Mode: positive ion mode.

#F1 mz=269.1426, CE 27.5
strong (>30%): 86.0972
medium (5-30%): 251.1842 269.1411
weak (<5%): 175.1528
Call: By mass alone: 86.0972 C5H12N+. Commonly read as 86.0972 (leucine or isoleucine immonium), though other structures fit. Ranked ion formulas (unconfirmed): C13H22N2O2P+, score 0.26; C14H22ClN2O+, score 0.20. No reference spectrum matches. The spectrum may be mixed. RT = 55 s

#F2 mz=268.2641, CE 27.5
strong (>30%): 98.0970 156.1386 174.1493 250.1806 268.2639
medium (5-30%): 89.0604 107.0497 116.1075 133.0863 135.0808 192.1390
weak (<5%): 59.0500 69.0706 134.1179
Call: By mass alone: 156.1386 C9H18NO+, 116.1075 C6H14NO+, 98.0970 C6H12N+. Formula: undetermined. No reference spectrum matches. The spectrum may be mixed. RT = 55 s

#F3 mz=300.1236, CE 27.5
strong (>30%): 91.0549 [C7H7+] 102.0919 [C5H12NO+]
medium (5-30%): 62.0609 [C2H8NO+] 81.0707 [C6H9+] 123.1173 143.0945 159.0656 [C7H11O4+] 193.1390 202.1078 216.1236 250.1548
weak (<5%): 57.0708 [C4H9+] 58.0660 [C3H8N+] 59.0501 [C3H7O+]
Call: Ion formula probably C17H18NO4+. The spectrum may be mixed. RT = 60 s

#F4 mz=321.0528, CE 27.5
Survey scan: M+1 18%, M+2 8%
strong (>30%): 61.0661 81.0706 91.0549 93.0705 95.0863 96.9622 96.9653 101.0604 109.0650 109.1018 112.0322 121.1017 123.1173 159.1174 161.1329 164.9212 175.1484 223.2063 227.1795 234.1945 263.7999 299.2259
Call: Ion formula C17H14KO4+; adduct and structure open. This ion alone may not settle the call. RT = 61 s

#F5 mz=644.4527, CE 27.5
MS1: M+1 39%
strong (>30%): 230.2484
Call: Ranked ion formulas (unconfirmed): C38H62NO7+, score 0.83. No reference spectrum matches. RT = 69 s

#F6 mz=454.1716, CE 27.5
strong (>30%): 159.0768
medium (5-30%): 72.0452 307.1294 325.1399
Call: By mass alone: 159.0768 C6H11N2O3+, 72.0452 C3H6NO+. Formula: undetermined. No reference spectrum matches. The spectrum may be mixed. RT = 69 s

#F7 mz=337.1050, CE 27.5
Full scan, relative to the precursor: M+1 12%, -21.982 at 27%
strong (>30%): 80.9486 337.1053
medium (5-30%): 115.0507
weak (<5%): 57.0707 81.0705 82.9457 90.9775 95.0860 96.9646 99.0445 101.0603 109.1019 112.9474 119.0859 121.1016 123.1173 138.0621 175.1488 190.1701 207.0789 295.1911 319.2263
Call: By mass alone: 123.1173 C9H15+, 121.1016 C9H13+, 119.0859 C9H11+, 115.0507 C4H7N2O2+, 109.1019 C8H13+, 101.0603 C5H9O2+, 99.0445 C5H7O2+, 95.0860 C7H11+, 81.0705 C6H9+. Formula: undetermined. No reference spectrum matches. RT = 71 s

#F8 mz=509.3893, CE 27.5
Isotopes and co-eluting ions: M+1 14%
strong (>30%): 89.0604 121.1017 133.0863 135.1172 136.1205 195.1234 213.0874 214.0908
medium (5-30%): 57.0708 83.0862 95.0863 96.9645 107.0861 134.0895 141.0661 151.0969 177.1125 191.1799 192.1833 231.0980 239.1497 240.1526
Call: Likely formula C26H50O8 ([M+NH4]+, ion C26H54NO8+). The selected precursor is its M+1 isotope peak. RT = 82 s

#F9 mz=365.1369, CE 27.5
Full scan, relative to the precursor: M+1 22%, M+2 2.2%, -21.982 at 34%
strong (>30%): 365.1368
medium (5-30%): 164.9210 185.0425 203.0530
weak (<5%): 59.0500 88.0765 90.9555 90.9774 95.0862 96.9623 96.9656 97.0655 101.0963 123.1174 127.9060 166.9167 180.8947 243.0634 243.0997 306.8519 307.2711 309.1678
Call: Ion formula probably C20H22NaO5+. This ion alone may not settle the call. RT = 90 s

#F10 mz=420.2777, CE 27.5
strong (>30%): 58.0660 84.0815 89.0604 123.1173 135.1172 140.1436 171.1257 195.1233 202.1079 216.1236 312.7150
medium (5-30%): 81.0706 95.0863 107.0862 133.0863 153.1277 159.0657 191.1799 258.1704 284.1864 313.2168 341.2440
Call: Ranked ion formulas (unconfirmed): C21H42NO5S+, score 0.69. If C21H42NO5S+: assigned ions: 284.1864 C15H26NO4+, 258.1704 C13H24NO4+, 216.1236 C10H18NO4+, 202.1079 C9H16NO4+, 195.1233 C8H19O5+, 191.1799 C14H23+, 159.0657 C7H11O4+, 153.1277 C10H17O+, 140.1436 C9H18N+, 135.1172 C10H15+, 123.1173 C9H15+, 107.0862 C8H11+, 95.0863 C7H11+, 84.0815 C5H10N+, 81.0706 C6H9+, 58.0660 C3H8N+. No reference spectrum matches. The spectrum may be mixed. RT = 91 s

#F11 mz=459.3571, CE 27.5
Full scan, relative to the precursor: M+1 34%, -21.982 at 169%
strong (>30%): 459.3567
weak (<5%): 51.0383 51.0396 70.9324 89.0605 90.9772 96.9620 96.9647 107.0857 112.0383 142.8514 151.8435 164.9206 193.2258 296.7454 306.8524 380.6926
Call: By mass alone: 107.0857 C8H11+, 89.0605 C4H9O2+. Commonly read as 89.0605 (polyethylene glycol unit), though other structures fit. Formula: undetermined. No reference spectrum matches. RT = 96 s

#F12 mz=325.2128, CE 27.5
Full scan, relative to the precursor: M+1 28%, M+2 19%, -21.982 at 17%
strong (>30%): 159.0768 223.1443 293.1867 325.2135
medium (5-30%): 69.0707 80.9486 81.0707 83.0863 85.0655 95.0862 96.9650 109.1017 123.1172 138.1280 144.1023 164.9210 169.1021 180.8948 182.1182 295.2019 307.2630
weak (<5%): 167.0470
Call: Precursor loses CH2O to 295.2019, CH4O to 293.1867. Ranked ion formulas (unconfirmed): C17H29N2O4+, score 0.63. If C17H29N2O4+: fragment formulas: 295.2019 C16H27N2O3+, 293.1867 C16H25N2O3+, 223.1443 C12H19N2O2+, 182.1182 C10H16NO2+, 169.1021 C13H13+, 159.0768 C6H11N2O3+, 144.1023 C7H14NO2+, 138.1280 C9H16N+, 123.1172 C9H15+, 109.1017 C8H13+, 95.0862 C7H11+, 85.0655 C5H9O+, 83.0863 C6H11+, 81.0707 C6H9+, 69.0707 C5H9+. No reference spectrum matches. RT = 104 s

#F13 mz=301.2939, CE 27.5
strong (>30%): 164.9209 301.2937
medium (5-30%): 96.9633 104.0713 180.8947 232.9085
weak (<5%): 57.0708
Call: Ion formula C18H38NO2+; adduct and structure open. The selected precursor is its M+1 isotope peak. The spectrum may be mixed. RT = 120 s

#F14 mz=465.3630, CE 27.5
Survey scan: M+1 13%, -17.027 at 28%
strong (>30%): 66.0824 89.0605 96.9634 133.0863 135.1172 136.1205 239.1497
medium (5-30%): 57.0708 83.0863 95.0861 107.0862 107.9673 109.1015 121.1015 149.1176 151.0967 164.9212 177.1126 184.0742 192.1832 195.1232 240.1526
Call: By mass alone: 149.1176 C7H17O3+, 135.1172 C10H15+, 133.0863 C6H13O3+, 121.1015 C9H13+, 109.1015 C8H13+, 107.0862 C8H11+, 95.0861 C7H11+, 89.0605 C4H9O2+, 83.0863 C6H11+. Commonly read as 133.0863 (polyethylene glycol unit), 89.0605 (polyethylene glycol unit), though other structures fit. Formula: undetermined. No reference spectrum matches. RT = 125 s

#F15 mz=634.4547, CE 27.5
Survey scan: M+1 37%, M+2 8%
strong (>30%): 71.0864 [C5H11+] 85.1019 [C6H13+] 89.0604 [C4H9O2+] 133.0863 [C6H13O3+] 247.2061 [C17H27O+] 291.2324 [C19H31O2+]
medium (5-30%): 57.0708 [C4H9+] 65.8978 69.0708 [C5H9+] 87.0448 [C4H7O2+] 96.9642 107.0708 [C4H11O3+] 121.0653 [C8H9O+] 131.0706 [C6H11O3+] 147.0808 [C10H11O+] 149.0967 [C10H13O+] 149.1175 [C7H17O3+] 164.9210 165.0914 [C10H13O2+] 177.1127 [C8H17O4+] 209.1182 [C12H17O3+] 362.8657
Call: Tentatively Nonoxynol-9, CCCCCCCCCc1ccc(OCCOCCOCCOCCOCCOCCOCCOCCOCCO)cc1 (C33H60O10, [M+NH4]+). RT = 133 s.
Structure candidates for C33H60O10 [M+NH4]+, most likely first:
  Nonoxynol-9, CCCCCCCCCc1ccc(OCCOCCOCCOCCOCCOCCOCCOCCOCCO)cc1 52%
  CCCCCCC(C)(C)c1ccc(OCCOCCOCCOCCOCCOCCOCCOCCOCCO)cc1 8%
  CCC(C)CC(C)(CC)c1ccc(OCCOCCOCCOCCOCCOCCOCCOCCOCCO)cc1 6%
  CCC(C)CCC(CC)c1ccc(OCCOCCOCCOCCOCCOCCOCCOCCOCCO)cc1 6%
  other 28%

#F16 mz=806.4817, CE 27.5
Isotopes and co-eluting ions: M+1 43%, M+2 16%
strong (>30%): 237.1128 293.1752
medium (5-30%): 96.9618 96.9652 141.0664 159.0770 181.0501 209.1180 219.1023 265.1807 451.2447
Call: By mass alone: 159.0770 C6H11N2O3+, 141.0664 C6H9N2O2+. Formula: undetermined. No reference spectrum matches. RT = 135 s

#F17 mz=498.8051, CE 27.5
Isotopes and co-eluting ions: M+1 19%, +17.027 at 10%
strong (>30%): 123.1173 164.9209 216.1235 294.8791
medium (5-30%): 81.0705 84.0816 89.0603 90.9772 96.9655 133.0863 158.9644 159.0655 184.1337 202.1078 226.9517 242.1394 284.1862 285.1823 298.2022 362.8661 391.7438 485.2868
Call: By mass alone: 133.0863 C6H13O3+, 123.1173 C9H15+, 89.0603 C4H9O2+, 84.0816 C5H10N+, 81.0705 C6H9+. Commonly read as 84.0816 (lysine or pipecolate immonium), though other structures fit. Formula: undetermined. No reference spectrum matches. RT = 160 s

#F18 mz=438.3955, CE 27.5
strong (>30%): 89.0604 133.0863 239.1492 281.2475 [C18H33O2+] 338.3057 [C21H40NO2+] 438.3956 [C27H52NO3+ precursor]
medium (5-30%): 57.0708 [C4H9+] 62.0609 [C2H8NO+] 71.0864 [C5H11+] 80.9486 85.1019 [C6H13+] 87.0812 [C5H11O+] 96.9652 102.0918 [C5H12NO+] 107.0708 [C4H11O3+] 123.1171 [C9H15+] 149.1176 [C7H17O3+] 151.0969 164.9210 177.1125 227.2009 [C14H27O2+] 298.2752 [C18H36NO2+]
Call: Ion formula probably C27H52NO3+. The call may need more than this one scan. The spectrum may be mixed. RT = 164 s.
Structure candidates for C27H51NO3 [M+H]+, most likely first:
  CCCCCCCCCCCCCCCCCC(=O)NCC1(CC(=O)O)CCCCC1 (in silico) 13%
  other 87%

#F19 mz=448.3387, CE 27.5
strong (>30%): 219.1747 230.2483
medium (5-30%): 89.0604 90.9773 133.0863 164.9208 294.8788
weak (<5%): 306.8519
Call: By mass alone: 133.0863 C6H13O3+, 89.0604 C4H9O2+. Ranked ion formulas (unconfirmed): C22H46N3O6+, score 0.08. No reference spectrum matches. The spectrum may be mixed. RT = 171 s

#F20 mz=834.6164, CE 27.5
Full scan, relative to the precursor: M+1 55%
strong (>30%): 89.0604 [C4H9O2+] 133.0863 [C6H13O3+]
medium (5-30%): 59.0501 [C3H7O+] 69.0708 [C5H9+] 71.0864 [C5H11+] 73.0656 [C4H9O+] 85.1018 [C6H13+] 87.0448 [C4H7O2+] 96.9644 103.0760 [C5H11O2+] 107.0710 [C4H11O3+] 147.1020 [C7H15O3+] 149.1177 [C7H17O3+] 177.1125 [C8H17O4+] 758.0075
weak (<5%): 117.0915 [C6H13O2+] 131.0707 [C6H11O3+]
Call: [M+NH4]+ of C41H84O15; a weak lead is CCCCCCCCCCCCCOCCOCCOCCOCCOCCOCCOCCOCCOCCOCCOCCOCCOCCOCCO or something close to it. Likely class: Organooxygen compounds. RT = 173 s.
Structure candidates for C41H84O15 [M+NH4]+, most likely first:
  CCCCCCCCCCCCCOCCOCCOCCOCCOCCOCCOCCOCCOCCOCCOCCOCCOCCOCCO 41%
  CC(C)CCCCCCCCCCOCCOCCOCCOCCOCCOCCOCCOCCOCCOCCOCCOCCOCCOCCO 13%
  other 46%

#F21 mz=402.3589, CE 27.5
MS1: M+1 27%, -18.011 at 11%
strong (>30%): 283.2638 [C18H35O2+]
medium (5-30%): 402.3576 [C23H48NO4+ precursor]
Call: Ion formula probably C23H48NO4+. RT = 180 s.
Structure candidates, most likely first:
  2-hexadecanoyloxyethyl-bis(2-hydroxyethyl)-methylazanium, CCCCCCCCCCCCCCCC(=O)OCC[N+](C)(CCO)CCO as [M]+ 5%
  CCCCCCCCCCCCCCCC(=O)OCCN(C)CCOCCO as [M+H]+ (in silico) 4%
  12-(oxan-2-yloxy)octadecanoic acid, CCCCCCC(CCCCCCCCCCC(=O)O)OC1CCCCO1 as [M+NH4]+ 4%
  other 87%

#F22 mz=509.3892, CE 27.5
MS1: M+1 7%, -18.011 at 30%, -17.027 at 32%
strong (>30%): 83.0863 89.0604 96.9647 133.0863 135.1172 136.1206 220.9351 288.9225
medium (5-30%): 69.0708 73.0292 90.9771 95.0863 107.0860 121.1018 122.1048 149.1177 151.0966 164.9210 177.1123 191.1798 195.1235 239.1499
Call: Likely formula C26H50O8 ([M+NH4]+, ion C26H54NO8+). The selected precursor is its M+1 isotope peak. RT = 184 s

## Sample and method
Species: Homo sapiens
Acquired on: Thermo Q Exactive Orbitrap
Extract: acetonitrile phase (polar lipids)
Clinical group: healthy
Material: adipose tissue
Sample metadata: extraction phase: ACN; chromatography: Reversed phase; Thermo Accucore C18 (150 x 2.1mm,2.6um); sample source: Gluteal WAT
Data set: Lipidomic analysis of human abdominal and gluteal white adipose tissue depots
